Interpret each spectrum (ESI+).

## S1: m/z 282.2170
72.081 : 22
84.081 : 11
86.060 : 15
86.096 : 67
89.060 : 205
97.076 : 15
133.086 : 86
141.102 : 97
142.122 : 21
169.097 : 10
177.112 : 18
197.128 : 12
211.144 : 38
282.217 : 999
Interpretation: Fragments with one fitting formula: 142.122 C8H16NO+, 141.102 C7H13N2O+, 97.076 C5H9N2+, 89.060 C4H9O2+, 86.096 C5H12N+, 86.060 C4H8NO+, 84.081 C5H10N+, 72.081 C4H10N+. Commonly read as 89.060 (polyethylene glycol unit), 86.096 (leucine or isoleucine immonium), though other structures fit. Observed at 100 s.

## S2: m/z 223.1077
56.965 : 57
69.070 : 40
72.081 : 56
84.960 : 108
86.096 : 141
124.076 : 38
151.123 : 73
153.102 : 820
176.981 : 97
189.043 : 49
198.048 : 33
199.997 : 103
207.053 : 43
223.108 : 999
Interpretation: Tentative composition C11H15N2O3+. This scan alone may not settle the call. Confidence 0.71. Observed at 100 s.
Peak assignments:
69.070: C5H9+
72.081: C4H10N+
86.096: C5H12N+
124.076: C7H10NO+ (loss of C4H5NO2)
151.123: C9H15N2+ (loss of C2O3)
153.102: C8H13N2O+ (loss of C3H2O2)
223.108: precursor

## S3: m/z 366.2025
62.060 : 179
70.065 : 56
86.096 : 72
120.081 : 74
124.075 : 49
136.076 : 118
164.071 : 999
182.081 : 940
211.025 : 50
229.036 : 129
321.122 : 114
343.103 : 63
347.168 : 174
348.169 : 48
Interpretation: Tentatively Thr-Phe-Val, CC(C)C(NC(=O)C(Cc1ccccc1)NC(=O)C(N)C(C)O)C(=O)O or a related isomer (C18H27N3O5, [M+H]+). This scan alone may not settle the call. Confidence 0.50. Observed at 100 s.
Peak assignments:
62.060: C2H8NO+
70.065: C4H8N+
86.096: C5H12N+
120.081: C8H10N+
124.075: C7H10NO+
136.076: C8H10NO+
164.071: C9H10NO2+
182.081: C9H12NO3+

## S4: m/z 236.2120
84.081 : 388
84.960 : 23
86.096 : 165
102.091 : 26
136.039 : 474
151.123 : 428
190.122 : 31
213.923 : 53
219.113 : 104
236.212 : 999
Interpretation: Ion formula C14H26N3+; adduct and structure open. This scan alone may not settle the call. Confidence 0.97. Observed at 101 s.
Peak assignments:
84.081: C5H10N+
86.096: C5H12N+
151.123: C9H15N2+ (loss of C5H11N)
236.212: precursor

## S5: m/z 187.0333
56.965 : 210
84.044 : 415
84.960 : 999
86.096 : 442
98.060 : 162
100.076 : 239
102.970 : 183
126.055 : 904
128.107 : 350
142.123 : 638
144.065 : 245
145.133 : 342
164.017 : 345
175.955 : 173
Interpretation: Fragments with one fitting formula: 84.044 C4H6NO+. Commonly read as 84.044 (glutamate or glutamine fragment), though other structures fit. Observed at 101 s.

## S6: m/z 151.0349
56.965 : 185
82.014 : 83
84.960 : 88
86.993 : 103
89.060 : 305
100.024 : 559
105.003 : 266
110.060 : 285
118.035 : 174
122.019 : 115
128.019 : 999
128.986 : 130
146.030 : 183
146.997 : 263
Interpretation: Likely magnesium adduct ion: MgC5H7N2O2+. This scan alone may not settle the call. Confidence 0.77. Observed at 101 s.

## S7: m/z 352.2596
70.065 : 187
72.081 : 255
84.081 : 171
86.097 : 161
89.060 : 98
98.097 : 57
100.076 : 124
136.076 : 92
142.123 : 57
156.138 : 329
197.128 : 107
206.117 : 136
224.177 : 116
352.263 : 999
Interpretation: Tentative formulas, best first: C19H34N3O3+, score 0.52. The first would be C19H33N3O3 as [M+H]+. Assuming C19H34N3O3+: fragment formulas: 206.117 C12H16NO2+, 197.128 C10H17N2O2+, 156.138 C9H18NO+, 142.123 C8H16NO+, 136.076 C8H10NO+, 100.076 C5H10NO+, 98.097 C6H12N+, 86.097 C5H12N+, 84.081 C5H10N+, 72.081 C4H10N+, 70.065 C4H8N+. Observed at 102 s.

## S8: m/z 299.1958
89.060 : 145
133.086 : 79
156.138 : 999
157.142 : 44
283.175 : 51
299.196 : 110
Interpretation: Tentative composition C15H27N2O4+. Likely class: Carboxylic acids and derivatives. Confidence 0.64. Observed at 102 s.
Peak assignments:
156.138: C9H18NO+
299.196: precursor

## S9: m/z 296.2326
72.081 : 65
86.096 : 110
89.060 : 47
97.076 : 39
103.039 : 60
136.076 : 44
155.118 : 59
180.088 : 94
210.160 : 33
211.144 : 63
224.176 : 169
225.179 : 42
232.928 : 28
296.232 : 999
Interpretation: Fragments with one fitting formula: 155.118 C8H15N2O+, 136.076 C8H10NO+, 97.076 C5H9N2+, 89.060 C4H9O2+, 86.096 C5H12N+, 72.081 C4H10N+. Commonly read as 136.076 (tyrosine immonium), 89.060 (polyethylene glycol unit), 86.096 (leucine or isoleucine immonium), though other structures fit. Observed at 102 s.

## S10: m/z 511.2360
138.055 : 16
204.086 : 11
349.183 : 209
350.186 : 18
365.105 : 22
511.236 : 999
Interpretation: Mass differences fit C6H10O5 to 349.183. Fragments with one fitting formula: 138.055 C7H8NO2+. Observed at 103 s.

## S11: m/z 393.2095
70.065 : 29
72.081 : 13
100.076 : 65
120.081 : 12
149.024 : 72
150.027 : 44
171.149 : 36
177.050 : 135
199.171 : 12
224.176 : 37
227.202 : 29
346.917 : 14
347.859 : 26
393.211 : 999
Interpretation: Fragments with one fitting formula: 171.149 C9H19N2O+, 120.081 C8H10N+, 100.076 C5H10NO+, 72.081 C4H10N+, 70.065 C4H8N+. Commonly read as 70.065 (proline immonium), though other structures fit. Observed at 103 s.

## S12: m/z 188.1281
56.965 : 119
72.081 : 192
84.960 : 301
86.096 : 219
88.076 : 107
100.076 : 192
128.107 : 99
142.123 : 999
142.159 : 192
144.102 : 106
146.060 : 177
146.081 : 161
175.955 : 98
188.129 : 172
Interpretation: Likely formula C9H17NO3 ([M+H]+, ion C9H18NO3+). Likely class: Carboxylic acids and derivatives. Confidence 0.81. Observed at 103 s.
Peak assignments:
72.081: C4H10N+
86.096: C5H12N+
88.076: C4H10NO+
100.076: C5H10NO+ (loss of C4H8O2)
128.107: C7H14NO+ (loss of C2H4O2)
142.123: C8H16NO+ (loss of CH2O2)
144.102: C7H14NO2+ (loss of C2H4O)
146.081: C6H12NO3+ (loss of C3H6)
188.129: precursor

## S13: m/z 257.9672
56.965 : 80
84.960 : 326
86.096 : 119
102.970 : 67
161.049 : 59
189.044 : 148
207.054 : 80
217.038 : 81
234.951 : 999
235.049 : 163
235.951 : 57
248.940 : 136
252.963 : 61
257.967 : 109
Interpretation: Likely inorganic or metal-containing ion. Confidence 0.80. Observed at 104 s.

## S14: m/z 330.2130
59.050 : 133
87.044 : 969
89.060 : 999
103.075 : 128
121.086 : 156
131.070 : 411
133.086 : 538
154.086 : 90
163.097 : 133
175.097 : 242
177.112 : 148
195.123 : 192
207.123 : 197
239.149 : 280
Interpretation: Likely formula C13H28O8 ([M+NH4]+, ion C13H32NO8+). Likely class: Organooxygen compounds. Confidence 0.78. Observed at 105 s.
Peak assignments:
59.050: C3H7O+
87.044: C4H7O2+
89.060: C4H9O2+
103.075: C5H11O2+
121.086: C5H13O3+
131.070: C6H11O3+
154.086: C8H12NO2+
163.097: C7H15O4+
175.097: C8H15O4+
177.112: C8H17O4+
195.123: C8H19O5+
239.149: C10H23O6+ (loss of C3H9NO2)
Ranked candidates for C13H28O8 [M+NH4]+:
0.06 OCCOCCOCCOCCOCCOCC(O)CO
0.05 COC(O)COCCOCCOCCOCCOCCO
0.89 not listed

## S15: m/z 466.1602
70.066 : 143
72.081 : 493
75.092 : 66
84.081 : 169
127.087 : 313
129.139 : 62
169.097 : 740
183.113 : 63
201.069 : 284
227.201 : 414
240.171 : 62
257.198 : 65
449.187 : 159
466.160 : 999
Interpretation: Fragments with one fitting formula: 169.097 C8H13N2O2+, 129.139 C7H17N2+, 127.087 C6H11N2O+, 84.081 C5H10N+, 75.092 C3H11N2+, 72.081 C4H10N+, 70.066 C4H8N+. Commonly read as 84.081 (lysine or pipecolate immonium), 70.066 (proline immonium), though other structures fit. Observed at 106 s.

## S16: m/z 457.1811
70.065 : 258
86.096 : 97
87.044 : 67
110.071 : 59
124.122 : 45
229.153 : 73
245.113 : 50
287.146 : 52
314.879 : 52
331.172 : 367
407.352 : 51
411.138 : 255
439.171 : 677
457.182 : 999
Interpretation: Mass differences fit H2O to 439.171. Tentative formulas, best first: C19H26N6NaO6+, score 0.81. The first would be C19H26N6O6 as [M+Na]+. Assuming C19H26N6NaO6+: fragments: 439.171 C19H24N6NaO5+, 411.138 C17H20N6NaO5+, 331.172 C12H23N6O5+, 110.071 C5H8N3+, 87.044 C4H7O2+, 86.096 C5H12N+, 70.065 C4H8N+. Observed at 106 s.

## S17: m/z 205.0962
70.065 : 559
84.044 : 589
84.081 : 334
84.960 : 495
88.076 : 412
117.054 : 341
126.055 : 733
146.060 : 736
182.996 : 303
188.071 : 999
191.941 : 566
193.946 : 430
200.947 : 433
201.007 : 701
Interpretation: Mass differences fit NH3 to 188.071. Fragments with one fitting formula: 126.055 C6H8NO2+, 88.076 C4H10NO+, 84.081 C5H10N+, 84.044 C4H6NO+, 70.065 C4H8N+. Commonly read as 84.081 (lysine or pipecolate immonium), 84.044 (glutamate or glutamine fragment), 70.065 (proline immonium), though other structures fit. Tentative formulas, best first: C11H13N2O2+, score 0.47. Observed at 107 s.

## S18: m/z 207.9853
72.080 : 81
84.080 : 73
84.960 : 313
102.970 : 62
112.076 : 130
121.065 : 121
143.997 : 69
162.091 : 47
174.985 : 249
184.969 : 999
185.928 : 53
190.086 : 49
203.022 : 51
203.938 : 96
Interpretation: Likely calcium adduct ion: CaC6H6N3OS+. Confidence 0.63. Observed at 108 s.

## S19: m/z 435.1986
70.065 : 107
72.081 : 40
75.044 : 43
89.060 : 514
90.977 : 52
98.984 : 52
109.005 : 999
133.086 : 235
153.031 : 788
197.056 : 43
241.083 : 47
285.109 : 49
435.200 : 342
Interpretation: Fragments with one fitting formula: 89.060 C4H9O2+, 70.065 C4H8N+. Commonly read as 89.060 (polyethylene glycol unit), though other structures fit. Observed at 108 s.

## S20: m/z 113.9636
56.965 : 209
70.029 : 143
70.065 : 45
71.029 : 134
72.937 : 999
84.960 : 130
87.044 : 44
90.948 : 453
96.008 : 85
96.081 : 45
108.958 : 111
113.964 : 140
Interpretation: Likely iron adduct ion: FeC2H4NO+. Confidence 0.97. Observed at 109 s.

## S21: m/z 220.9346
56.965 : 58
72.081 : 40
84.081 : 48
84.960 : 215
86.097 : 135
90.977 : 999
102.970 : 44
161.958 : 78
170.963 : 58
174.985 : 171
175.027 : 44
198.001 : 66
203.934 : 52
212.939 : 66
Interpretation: Likely inorganic or metal-containing ion. This scan alone may not settle the call. Confidence 0.78. Observed at 109 s.

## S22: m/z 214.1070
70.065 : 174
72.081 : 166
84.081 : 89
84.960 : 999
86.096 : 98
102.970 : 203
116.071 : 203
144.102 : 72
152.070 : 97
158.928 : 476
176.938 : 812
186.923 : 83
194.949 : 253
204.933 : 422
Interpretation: Tentative composition C10H16NO4+. This scan alone may not settle the call. Much of the strong signal is not assigned to this ion. Observed at 109 s.

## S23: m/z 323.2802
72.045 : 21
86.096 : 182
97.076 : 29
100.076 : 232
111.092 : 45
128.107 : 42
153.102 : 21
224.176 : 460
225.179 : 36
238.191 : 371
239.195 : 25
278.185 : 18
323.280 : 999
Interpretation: Tentative composition C18H35N4O+. Confidence 0.59. Observed at 110 s.
Peak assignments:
72.045: C3H6NO+
86.096: C5H12N+
97.076: C5H9N2+
100.076: C5H10NO+
111.092: C6H11N2+
128.107: C7H14NO+
153.102: C8H13N2O+
224.176: C12H22N3O+ (loss of C6H13N)
238.191: C13H24N3O+ (loss of C5H11N)
323.280: precursor

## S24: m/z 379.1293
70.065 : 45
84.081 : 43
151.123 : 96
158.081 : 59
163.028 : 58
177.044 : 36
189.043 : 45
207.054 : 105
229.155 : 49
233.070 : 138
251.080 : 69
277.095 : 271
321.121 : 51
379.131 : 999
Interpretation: Likely metal adduct ion. Confidence 0.52. Observed at 110 s.

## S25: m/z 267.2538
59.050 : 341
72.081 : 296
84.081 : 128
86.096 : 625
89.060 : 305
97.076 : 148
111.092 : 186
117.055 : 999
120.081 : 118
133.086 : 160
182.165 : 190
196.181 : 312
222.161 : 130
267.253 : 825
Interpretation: Ion formula C15H31N4+; adduct and structure open. This scan alone may not settle the call. Observed at 110 s.

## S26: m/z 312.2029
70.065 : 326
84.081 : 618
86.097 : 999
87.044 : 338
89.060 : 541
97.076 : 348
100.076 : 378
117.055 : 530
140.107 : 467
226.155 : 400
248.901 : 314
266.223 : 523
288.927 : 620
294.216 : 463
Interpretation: Tentative composition C13H30NO7+. This scan alone may not settle the call. Confidence 0.84. Observed at 111 s.
Peak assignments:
87.044: C4H7O2+
89.060: C4H9O2+
117.055: C5H9O3+

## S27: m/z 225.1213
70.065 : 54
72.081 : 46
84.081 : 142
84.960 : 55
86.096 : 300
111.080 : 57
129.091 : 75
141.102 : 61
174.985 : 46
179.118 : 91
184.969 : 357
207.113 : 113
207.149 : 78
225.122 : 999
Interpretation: Tentative composition C9H18N2NaO3+. This ion alone may not settle the call. Confidence 0.78. Observed at 111 s.
Peak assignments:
70.065: C4H8N+
72.081: C4H10N+
84.081: C5H10N+
86.096: C5H12N+
111.080: C7H11O+
129.091: C7H13O2+ (loss of C2H5N2NaO)
141.102: C7H13N2O+ (loss of C2H5NaO2)
225.122: precursor

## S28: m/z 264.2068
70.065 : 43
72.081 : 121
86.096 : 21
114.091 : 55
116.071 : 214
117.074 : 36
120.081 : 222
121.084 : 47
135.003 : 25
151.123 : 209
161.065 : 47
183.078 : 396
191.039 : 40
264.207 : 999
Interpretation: Fragments with one fitting formula: 151.123 C9H15N2+, 120.081 C8H10N+, 114.091 C6H12NO+, 86.096 C5H12N+, 72.081 C4H10N+, 70.065 C4H8N+. Commonly read as 120.081 (phenylalanine immonium), though other structures fit. Observed at 111 s.

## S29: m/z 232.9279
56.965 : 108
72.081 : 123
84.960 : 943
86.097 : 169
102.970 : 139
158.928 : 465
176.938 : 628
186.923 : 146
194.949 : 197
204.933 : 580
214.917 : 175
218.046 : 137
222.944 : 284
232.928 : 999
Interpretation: Likely inorganic or metal-containing ion. Confidence 0.80. Observed at 112 s.

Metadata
Sample origin: Homo sapiens
MS platform: Q Exactive
Study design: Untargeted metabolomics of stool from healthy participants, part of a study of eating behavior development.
This injection: clinical group: healthy; material: stool; extract: ethanol-water (9:1); method: C18 RP-UHPLC, Q Exactive, positive mode
Project: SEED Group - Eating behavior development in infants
